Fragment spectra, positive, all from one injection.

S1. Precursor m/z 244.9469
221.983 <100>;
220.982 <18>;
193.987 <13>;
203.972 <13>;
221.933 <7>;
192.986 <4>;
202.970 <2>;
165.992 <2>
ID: Reads as inorganic or metal-containing ion. Confidence 0.80. tR 0.6 min.

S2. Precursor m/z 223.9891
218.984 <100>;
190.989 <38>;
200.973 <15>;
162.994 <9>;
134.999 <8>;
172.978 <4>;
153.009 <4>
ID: Reads as metal adduct ion. Confidence 0.58. tR 0.6 min.

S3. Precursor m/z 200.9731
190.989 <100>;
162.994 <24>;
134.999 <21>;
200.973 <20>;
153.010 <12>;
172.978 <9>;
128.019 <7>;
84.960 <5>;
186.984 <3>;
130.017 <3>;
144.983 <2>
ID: Probably not a sample metabolite as such: calcium adduct ion, CaC8H3NO3+. Confidence 0.88. tR 0.6 min.

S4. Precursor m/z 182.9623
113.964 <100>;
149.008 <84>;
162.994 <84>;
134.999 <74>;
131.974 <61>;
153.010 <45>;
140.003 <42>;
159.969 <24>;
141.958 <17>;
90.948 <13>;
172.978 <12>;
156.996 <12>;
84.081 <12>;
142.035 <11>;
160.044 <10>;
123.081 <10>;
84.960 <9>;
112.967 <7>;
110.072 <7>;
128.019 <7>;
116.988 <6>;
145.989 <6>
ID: Reads as inorganic or metal-containing ion. This scan alone may not settle the call. Confidence 0.78. tR 0.6 min.

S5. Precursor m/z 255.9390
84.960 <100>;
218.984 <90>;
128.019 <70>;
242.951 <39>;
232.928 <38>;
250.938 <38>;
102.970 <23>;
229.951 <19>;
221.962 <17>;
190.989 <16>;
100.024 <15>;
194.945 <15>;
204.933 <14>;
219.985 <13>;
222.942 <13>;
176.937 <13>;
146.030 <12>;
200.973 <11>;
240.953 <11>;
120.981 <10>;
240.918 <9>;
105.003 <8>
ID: Reads as inorganic or metal-containing ion. Confidence 0.80. tR 0.6 min.

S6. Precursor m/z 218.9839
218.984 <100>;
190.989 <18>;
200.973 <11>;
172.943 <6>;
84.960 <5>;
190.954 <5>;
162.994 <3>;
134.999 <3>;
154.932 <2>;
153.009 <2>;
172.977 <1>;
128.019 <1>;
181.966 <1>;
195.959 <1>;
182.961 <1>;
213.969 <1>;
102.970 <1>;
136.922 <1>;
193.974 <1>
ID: Reads as inorganic or metal-containing ion. Confidence 0.80. tR 0.6 min.

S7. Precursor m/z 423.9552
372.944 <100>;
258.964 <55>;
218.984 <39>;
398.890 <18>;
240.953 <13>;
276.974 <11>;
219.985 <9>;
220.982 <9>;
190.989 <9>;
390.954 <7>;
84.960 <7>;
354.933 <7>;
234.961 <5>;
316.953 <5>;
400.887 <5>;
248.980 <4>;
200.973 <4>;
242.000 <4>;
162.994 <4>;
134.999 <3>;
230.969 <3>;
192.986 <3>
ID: Reads as inorganic or metal-containing ion. Confidence 0.80. tR 0.6 min.

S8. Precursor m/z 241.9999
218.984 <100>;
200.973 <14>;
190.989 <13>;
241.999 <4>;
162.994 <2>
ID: Reads as inorganic or metal-containing ion. Confidence 0.80. tR 0.6 min.

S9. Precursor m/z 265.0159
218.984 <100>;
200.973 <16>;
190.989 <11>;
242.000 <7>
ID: Reads as metal adduct ion. Confidence 0.66. tR 0.6 min.

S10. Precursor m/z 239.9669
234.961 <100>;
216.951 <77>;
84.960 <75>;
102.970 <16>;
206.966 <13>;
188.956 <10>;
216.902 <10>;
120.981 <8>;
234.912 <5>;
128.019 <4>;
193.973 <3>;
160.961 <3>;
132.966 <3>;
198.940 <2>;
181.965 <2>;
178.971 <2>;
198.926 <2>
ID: Reads as inorganic or metal-containing ion. Confidence 0.80. tR 0.6 min.

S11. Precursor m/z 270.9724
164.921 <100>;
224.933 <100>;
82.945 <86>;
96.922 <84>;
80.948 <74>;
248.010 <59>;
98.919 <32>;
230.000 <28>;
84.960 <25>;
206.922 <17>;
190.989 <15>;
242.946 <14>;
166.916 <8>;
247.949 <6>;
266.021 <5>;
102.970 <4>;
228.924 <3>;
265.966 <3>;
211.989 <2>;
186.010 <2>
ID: Reads as inorganic or metal-containing ion. Confidence 0.80. tR 0.6 min.

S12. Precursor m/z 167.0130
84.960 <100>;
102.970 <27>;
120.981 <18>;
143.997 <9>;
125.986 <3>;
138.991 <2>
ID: Reads as inorganic or metal-containing ion. Confidence 0.80. tR 0.6 min.

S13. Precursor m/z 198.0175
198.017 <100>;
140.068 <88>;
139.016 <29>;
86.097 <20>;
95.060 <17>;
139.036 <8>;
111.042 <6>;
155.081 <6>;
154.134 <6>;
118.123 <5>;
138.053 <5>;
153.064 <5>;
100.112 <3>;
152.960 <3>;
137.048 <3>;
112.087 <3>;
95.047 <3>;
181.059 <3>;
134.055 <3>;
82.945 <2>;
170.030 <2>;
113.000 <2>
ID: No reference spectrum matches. No confident formula. tR 0.7 min.

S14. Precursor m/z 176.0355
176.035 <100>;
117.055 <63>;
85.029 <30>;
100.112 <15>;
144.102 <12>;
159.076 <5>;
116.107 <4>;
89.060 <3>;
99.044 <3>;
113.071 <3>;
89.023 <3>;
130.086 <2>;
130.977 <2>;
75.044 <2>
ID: Tentative composition C4H11NNaO3S+. tR 0.7 min.

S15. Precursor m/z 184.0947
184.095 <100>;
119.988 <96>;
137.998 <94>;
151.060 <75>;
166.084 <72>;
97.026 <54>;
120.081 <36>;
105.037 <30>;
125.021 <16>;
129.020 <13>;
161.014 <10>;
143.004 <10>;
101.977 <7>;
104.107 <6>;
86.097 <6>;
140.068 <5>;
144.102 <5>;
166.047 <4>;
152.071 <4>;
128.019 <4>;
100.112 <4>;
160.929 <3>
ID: Tentative composition C7H15NNaO3+. Another ion of the same compound would help confirm this. tR 0.7 min.

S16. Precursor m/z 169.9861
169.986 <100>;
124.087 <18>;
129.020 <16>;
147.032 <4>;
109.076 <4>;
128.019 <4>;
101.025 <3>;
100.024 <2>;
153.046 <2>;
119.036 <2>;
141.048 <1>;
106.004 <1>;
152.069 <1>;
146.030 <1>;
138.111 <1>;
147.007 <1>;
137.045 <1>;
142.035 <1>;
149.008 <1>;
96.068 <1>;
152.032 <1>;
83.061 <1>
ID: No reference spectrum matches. No confident formula. tR 0.7 min.

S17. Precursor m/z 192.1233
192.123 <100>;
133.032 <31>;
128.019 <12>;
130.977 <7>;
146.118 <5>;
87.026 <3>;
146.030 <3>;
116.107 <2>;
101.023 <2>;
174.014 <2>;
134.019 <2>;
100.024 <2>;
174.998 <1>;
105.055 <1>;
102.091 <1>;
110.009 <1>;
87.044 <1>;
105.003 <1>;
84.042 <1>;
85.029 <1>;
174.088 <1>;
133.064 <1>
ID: Tentative composition C8H18NO4+. Another ion of the same compound would help confirm this. tR 0.7 min.

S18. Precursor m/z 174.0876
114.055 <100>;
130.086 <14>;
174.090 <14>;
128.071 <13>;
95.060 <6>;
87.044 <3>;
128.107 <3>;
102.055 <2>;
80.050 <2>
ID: Ion C6H12N3O3+, likely [M+H]+ of C6H11N3O3; structure open. Confidence 0.81. tR 0.7 min.
Structure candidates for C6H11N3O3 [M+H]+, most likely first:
2-oxoarginine, N=C(N)NCCCC(=O)C(=O)O, p=34%
not listed, p=66%
Peak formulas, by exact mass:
114.055 C5H8NO2+
95.060 C5H7N2+

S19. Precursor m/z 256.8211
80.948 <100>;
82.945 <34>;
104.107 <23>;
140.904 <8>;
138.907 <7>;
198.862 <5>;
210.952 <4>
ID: Reads as inorganic or metal-containing ion. Confidence 0.80. tR 0.7 min.

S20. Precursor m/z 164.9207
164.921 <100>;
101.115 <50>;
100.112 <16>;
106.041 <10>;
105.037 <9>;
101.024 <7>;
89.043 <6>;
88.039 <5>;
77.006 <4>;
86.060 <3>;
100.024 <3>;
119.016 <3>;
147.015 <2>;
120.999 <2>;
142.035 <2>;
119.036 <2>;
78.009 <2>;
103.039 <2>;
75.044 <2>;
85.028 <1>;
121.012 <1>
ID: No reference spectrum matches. No confident formula. tR 0.7 min.

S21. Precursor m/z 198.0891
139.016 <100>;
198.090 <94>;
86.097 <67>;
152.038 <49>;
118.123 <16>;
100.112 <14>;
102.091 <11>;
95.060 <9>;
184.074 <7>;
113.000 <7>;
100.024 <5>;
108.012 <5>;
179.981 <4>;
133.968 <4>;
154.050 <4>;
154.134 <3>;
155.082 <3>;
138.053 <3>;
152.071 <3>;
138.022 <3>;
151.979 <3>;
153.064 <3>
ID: Ion C6H17NO4P+, likely [M]+ of C6H17NO4P; structure open. Confidence 0.75. tR 0.8 min.
Peak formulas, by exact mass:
198.090 C6H17NO4P+ precursor
184.074 C5H15NO4P+
139.016 C3H8O4P+
118.123 C6H16NO+
113.000 CH6O4P+
102.091 C5H12NO+
100.112 C6H14N+
86.097 C5H12N+

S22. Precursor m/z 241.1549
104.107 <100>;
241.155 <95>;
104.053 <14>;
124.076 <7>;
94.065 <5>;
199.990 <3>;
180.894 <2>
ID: Tentative composition C12H21N2O3+. The call may need more than this one scan. Confidence 0.69. tR 0.8 min.
Peak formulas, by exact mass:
241.155 C12H21N2O3+ precursor
124.076 C7H10NO+
104.107 C5H14NO+
94.065 C6H8N+

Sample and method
Organism listed for the study: Coral
Instrument: Q Exactive
Study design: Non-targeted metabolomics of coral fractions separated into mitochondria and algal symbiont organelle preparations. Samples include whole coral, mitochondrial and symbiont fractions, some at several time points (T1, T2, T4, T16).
Dataset: Coral Organelles
MassIVE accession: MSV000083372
